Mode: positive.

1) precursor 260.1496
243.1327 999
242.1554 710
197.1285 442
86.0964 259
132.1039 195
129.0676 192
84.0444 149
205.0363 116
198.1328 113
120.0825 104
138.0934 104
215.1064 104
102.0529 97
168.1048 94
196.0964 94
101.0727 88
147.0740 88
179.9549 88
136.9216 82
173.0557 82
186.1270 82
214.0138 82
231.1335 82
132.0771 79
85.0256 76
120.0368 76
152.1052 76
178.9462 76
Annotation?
Ion formula C12H22NO5+; adduct and structure open. Much of the strong signal is not assigned to this ion. tR 34 s.

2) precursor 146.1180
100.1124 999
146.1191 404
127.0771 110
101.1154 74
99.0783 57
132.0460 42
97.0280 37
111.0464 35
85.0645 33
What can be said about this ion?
Ranked ion formulas (unconfirmed): C7H16NO2+ 0.62. If right, neutral C7H15NO2, [M+H]+. Mass differences fit CH2O2 to 100.1124. Small ions: 100.1124 C6H14N+. tR 45 s.

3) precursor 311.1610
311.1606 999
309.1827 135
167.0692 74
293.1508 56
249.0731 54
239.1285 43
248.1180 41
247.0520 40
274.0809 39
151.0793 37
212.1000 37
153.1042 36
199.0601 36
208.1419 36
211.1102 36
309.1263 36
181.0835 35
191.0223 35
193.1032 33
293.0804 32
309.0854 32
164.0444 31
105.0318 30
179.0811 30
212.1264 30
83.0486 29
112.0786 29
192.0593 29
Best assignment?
Mass differences fit H2O to 293.1508. tR 127 s.

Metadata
Species: Homo sapiens
Acquired on: maXis
Material: feces
Study: Danone fermentation study
MassIVE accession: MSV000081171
